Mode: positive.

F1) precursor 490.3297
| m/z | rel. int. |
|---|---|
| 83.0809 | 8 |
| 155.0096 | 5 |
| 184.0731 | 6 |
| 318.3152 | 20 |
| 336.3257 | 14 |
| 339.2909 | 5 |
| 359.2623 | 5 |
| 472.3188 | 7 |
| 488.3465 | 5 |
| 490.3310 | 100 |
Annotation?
Not annotated. It comes off at 8.3 min.

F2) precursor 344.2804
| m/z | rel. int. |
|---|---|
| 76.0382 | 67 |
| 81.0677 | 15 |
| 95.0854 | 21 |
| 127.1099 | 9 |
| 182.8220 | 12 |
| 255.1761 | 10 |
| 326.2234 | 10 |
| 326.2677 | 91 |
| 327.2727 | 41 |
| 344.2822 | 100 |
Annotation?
Precursor loses H2O to 326.2677. Small ions: 95.0854 C7H11+, 76.0382 C2H6NO2+. It comes off at 8.3 min.

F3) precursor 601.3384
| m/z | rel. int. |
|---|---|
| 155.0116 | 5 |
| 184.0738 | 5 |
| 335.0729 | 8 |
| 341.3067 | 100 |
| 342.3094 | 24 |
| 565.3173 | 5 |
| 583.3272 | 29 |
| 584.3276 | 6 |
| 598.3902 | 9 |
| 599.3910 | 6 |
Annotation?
Composition C27H54O12P+; not identified further. This scan alone may not settle the call. It comes off at 8.3 min.

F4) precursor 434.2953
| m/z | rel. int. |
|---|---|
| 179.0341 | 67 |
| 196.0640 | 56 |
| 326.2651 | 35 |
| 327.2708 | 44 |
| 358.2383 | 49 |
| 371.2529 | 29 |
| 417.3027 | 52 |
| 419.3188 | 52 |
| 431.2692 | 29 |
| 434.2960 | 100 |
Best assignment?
Unknown. It comes off at 8.3 min.

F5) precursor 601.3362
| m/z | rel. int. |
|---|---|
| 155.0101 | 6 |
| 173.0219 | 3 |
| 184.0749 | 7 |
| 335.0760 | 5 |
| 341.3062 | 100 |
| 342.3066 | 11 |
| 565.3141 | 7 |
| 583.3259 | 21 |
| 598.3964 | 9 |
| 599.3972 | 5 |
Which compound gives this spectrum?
Composition C27H54O12P+; not identified further. This scan alone may not settle the call. It comes off at 8.3 min.

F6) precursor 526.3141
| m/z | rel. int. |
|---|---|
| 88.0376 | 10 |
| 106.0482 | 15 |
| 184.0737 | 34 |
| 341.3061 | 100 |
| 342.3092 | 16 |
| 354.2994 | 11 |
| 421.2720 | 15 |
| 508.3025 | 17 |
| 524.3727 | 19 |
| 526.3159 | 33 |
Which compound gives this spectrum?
Composition C24H49NO9P+; not identified further. This scan alone may not settle the call. It comes off at 8.4 min.

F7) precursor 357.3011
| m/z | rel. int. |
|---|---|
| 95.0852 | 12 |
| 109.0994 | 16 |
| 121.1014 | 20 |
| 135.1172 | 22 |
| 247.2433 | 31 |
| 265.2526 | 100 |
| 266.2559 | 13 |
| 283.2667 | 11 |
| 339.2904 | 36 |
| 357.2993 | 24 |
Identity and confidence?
Ion C21H41O4+, likely [M+H]+ of C21H40O4; structure open. This scan alone may not settle the call. It comes off at 8.4 min.
Peak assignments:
- 95.0852 C7H11+
- 121.1014 C9H13+
- 135.1172 C10H15+
- 265.2526 C18H33O+ (C3H8O3 lost)
- 357.2993 C21H41O4+ (precursor)

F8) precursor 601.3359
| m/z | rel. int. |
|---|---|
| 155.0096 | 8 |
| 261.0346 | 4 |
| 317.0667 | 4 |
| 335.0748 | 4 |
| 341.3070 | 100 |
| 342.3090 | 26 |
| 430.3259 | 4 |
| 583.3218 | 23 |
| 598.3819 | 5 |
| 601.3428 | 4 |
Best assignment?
Composition C27H54O12P+; not identified further. This scan alone may not settle the call. It comes off at 8.4 min.

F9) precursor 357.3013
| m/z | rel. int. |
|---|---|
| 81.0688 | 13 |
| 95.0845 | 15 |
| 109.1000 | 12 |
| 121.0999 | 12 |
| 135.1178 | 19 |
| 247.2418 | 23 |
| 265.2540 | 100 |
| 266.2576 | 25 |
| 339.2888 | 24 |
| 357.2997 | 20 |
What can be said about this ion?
Composition C21H41O4+; not identified further. This scan alone may not settle the call. It comes off at 8.4 min.

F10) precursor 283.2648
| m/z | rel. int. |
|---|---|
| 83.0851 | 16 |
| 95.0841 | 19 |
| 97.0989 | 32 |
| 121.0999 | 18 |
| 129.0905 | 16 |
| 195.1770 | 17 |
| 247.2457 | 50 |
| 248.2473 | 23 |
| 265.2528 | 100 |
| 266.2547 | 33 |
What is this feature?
Precursor loses H2O to 265.2528. Small ions: 83.0851 C6H11+. It comes off at 8.4 min.

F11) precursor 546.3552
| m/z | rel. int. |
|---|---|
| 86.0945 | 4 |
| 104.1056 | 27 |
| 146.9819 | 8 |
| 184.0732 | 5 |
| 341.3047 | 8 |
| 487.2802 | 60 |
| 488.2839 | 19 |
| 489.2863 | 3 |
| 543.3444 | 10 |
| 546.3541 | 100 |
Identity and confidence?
A weak lead: LPC 18:0, C26H54NO7P, [M+Na]+. It comes off at 8.4 min.
Peak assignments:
- 146.9819 C2H5NaO4P+
- 341.3047 C21H41O3+
- 487.2802 C23H45NaO7P+ (C3H9N lost)
- 546.3541 C26H54NNaO7P+ (precursor)

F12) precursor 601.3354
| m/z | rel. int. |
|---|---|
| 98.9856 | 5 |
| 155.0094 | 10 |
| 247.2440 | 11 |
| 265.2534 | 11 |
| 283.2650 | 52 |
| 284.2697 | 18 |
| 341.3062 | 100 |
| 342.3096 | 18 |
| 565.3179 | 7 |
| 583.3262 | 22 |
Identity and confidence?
Tentative composition C27H54O12P+. This scan alone may not settle the call. It comes off at 8.4 min.

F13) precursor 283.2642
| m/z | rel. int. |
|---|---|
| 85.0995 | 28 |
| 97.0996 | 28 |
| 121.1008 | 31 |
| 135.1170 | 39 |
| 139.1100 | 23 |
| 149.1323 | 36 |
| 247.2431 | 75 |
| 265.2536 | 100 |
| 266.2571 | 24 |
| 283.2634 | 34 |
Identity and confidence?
Composition C18H35O2+; not identified further. This scan alone may not settle the call. It comes off at 8.4 min.

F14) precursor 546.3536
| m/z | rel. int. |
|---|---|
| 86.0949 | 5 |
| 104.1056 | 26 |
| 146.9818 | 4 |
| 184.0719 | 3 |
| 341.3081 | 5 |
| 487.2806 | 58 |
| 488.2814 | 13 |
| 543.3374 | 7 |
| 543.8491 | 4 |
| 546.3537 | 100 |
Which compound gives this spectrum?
A weak lead: LPC 18:0, C26H54NO7P, [M+Na]+. It comes off at 8.4 min.
Peak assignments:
- 146.9818 C2H5NaO4P+
- 487.2806 C23H45NaO7P+ (C3H9N lost)
- 546.3537 C26H54NNaO7P+ (precursor)

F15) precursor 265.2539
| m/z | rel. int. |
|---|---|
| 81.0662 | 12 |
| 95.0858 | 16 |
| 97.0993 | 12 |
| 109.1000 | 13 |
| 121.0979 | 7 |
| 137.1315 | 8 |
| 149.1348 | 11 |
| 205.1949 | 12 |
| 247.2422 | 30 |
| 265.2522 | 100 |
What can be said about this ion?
Composition C18H33O+; not identified further. It comes off at 8.4 min.

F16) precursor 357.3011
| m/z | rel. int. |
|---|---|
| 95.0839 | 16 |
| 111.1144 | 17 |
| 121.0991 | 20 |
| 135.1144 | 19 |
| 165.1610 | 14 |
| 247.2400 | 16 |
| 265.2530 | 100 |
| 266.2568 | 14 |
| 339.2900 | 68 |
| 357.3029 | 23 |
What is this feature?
Composition C21H41O4+; not identified further. This scan alone may not settle the call. It comes off at 8.4 min.
Peak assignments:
- 247.2400 C18H31+ (C3H10O4 lost)
- 265.2530 C18H33O+ (C3H8O3 lost)
- 339.2900 C21H39O3+ (H2O lost)

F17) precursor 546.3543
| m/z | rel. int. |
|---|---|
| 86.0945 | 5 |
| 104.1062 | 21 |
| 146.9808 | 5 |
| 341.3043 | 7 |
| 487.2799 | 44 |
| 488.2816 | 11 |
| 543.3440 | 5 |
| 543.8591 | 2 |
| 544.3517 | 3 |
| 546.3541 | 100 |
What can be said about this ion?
A weak lead: LPC 18:0, C26H54NO7P, [M+Na]+. It comes off at 8.5 min.
Peak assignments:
- 104.1062 C5H14NO+
- 146.9808 C2H5NaO4P+
- 341.3043 C21H41O3+
- 487.2799 C23H45NaO7P+ (C3H9N lost)

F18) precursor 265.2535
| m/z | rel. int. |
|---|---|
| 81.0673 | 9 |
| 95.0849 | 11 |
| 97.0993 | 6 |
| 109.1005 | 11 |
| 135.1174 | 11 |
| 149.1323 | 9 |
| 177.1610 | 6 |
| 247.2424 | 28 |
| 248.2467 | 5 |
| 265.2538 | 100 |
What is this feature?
Precursor loses H2O to 247.2424. Small ions: 149.1323 C11H17+, 109.1005 C8H13+, 95.0849 C7H11+. It comes off at 8.5 min.

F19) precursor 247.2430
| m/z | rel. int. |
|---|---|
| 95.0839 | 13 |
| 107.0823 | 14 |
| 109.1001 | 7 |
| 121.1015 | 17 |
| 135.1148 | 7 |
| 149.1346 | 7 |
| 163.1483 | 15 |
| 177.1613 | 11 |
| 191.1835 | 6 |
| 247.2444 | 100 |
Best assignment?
Small ions: 163.1483 C12H19+, 121.1015 C9H13+. It comes off at 8.5 min.

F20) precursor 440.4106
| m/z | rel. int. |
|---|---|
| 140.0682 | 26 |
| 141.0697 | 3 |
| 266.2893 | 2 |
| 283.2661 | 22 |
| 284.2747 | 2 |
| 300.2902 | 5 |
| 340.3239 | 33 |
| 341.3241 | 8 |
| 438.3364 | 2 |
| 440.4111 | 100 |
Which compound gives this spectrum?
Tentative composition C27H54NO3+. This scan alone may not settle the call. It comes off at 8.5 min.

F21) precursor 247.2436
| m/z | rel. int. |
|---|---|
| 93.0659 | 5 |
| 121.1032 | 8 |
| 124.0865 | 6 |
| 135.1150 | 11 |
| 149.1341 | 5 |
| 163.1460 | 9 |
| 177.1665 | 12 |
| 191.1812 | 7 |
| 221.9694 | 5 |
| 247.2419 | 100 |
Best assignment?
Composition C18H31+; not identified further. This scan alone may not settle the call. It comes off at 8.5 min.

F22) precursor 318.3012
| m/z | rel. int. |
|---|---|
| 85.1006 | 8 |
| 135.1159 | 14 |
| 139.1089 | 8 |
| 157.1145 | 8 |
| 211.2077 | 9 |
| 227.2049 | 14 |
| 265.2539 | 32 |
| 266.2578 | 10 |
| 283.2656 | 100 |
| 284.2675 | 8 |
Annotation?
Tentative composition C18H40NO3+. It comes off at 8.5 min.

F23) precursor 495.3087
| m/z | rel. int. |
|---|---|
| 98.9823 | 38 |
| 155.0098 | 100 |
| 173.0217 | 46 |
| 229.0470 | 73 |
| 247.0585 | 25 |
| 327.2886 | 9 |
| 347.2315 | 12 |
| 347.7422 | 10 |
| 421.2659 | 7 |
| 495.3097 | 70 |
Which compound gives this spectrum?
Probably LPG O-18:2, C24H47O8P, as [M+H]+. It comes off at 8.5 min.
Peak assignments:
- 155.0098 C3H8O5P+
- 229.0470 C6H14O7P+
- 327.2886 C20H39O3+ (C4H9O5P lost)
- 347.2315 C18H36O4P+ (C6H12O4 lost)
- 495.3097 C24H48O8P+ (precursor)

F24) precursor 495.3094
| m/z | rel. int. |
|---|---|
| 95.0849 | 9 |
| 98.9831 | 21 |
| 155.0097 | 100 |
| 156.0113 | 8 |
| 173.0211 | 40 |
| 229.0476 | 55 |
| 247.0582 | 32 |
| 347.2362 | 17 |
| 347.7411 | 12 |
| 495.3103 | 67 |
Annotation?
Small ions: 95.0849 C7H11+. It comes off at 8.6 min.

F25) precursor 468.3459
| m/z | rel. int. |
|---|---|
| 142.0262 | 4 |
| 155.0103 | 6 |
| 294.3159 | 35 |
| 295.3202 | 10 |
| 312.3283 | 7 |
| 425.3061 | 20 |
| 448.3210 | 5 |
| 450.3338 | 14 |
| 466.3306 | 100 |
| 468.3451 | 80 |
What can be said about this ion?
Composition C23H51NO6P+; not identified further. This scan alone may not settle the call. It comes off at 8.6 min.

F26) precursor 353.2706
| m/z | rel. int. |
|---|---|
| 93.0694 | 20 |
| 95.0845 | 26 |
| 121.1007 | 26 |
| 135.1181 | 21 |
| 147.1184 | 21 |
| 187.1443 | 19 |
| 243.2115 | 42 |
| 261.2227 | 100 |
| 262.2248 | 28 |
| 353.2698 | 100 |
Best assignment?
Small ions: 121.1007 C9H13+, 95.0845 C7H11+, 93.0694 C7H9+. It comes off at 8.6 min.

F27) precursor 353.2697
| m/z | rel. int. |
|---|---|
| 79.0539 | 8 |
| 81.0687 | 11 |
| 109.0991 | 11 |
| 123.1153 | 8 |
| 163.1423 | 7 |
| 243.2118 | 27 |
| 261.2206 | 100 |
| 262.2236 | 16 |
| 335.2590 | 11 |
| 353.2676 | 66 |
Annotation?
A weak lead: MG 18:3, C21H36O4, [M+H]+. This scan alone may not settle the call. It comes off at 8.6 min.
Peak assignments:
- 79.0539 C6H7+
- 81.0687 C6H9+
- 261.2206 C18H29O+ (C3H8O3 lost)
- 353.2676 C21H37O4+ (precursor)

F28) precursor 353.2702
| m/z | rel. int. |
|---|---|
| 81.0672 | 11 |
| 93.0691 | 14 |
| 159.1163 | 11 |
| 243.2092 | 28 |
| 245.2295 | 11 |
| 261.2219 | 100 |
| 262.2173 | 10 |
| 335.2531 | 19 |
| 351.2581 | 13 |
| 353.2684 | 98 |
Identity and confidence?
A weak lead: MG 18:3, C21H36O4, [M+H]+. It comes off at 8.6 min.
Peak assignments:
- 93.0691 C7H9+
- 159.1163 C12H15+ (C9H22O4 lost)
- 243.2092 C18H27+ (C3H10O4 lost)
- 261.2219 C18H29O+ (C3H8O3 lost)
- 353.2684 C21H37O4+ (precursor)

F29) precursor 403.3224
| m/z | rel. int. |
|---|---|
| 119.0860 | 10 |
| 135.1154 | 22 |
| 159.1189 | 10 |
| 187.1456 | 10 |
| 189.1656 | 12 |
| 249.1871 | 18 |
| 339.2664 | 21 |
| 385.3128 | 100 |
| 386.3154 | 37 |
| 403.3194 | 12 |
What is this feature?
Composition C26H43O3+; not identified further. It comes off at 8.6 min.

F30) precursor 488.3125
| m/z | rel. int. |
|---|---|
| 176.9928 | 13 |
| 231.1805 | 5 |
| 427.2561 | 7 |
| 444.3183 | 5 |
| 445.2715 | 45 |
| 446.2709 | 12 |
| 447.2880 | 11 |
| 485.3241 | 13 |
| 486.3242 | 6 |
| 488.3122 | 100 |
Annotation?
Composition C23H48NNaO6P+; not identified further. It comes off at 8.6 min.

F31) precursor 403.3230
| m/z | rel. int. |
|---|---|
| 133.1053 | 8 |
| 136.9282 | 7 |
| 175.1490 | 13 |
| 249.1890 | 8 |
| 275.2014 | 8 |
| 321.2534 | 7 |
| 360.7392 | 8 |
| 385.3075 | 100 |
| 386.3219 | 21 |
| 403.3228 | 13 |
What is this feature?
Tentative composition C26H43O3+. It comes off at 8.6 min.
Peak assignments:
- 385.3075 C26H41O2+ (H2O lost)
- 403.3228 C26H43O3+ (precursor)

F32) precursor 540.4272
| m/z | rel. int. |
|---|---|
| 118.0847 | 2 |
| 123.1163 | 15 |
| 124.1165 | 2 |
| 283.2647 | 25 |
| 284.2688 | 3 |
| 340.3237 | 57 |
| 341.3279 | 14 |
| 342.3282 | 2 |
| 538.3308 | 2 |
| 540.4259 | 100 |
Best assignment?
Tentative composition C31H58NO6+. This scan alone may not settle the call. It comes off at 8.7 min.

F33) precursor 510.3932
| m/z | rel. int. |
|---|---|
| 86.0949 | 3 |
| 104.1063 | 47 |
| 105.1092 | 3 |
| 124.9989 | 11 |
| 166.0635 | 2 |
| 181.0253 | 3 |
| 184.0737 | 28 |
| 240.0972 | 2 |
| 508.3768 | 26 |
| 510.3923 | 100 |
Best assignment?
Ion C26H57NO6P+, likely [M+H]+ of C26H56NO6P; structure open. Likely class: Glycerophospholipids. It comes off at 8.7 min.
Peak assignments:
- 104.1063 C5H14NO+
- 124.9989 C2H6O4P+
- 181.0253 C5H10O5P+
- 184.0737 C5H15NO4P+
- 240.0972 C8H19NO5P+
- 510.3923 C26H57NO6P+ (precursor)

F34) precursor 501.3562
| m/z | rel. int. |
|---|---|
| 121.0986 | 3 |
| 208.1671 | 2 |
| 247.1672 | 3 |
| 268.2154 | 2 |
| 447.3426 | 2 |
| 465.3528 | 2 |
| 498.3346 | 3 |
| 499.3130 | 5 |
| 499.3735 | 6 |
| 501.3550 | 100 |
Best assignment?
Tentative composition C29H50NaO5+. Another ion of the same compound would help confirm this. It comes off at 8.7 min.

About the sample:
Species: Mus musculus
MS platform: maXis
Preparation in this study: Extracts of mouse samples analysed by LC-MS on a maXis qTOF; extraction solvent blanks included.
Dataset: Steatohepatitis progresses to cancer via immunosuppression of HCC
Keywords: HCC, NAFLD, NASH
MassIVE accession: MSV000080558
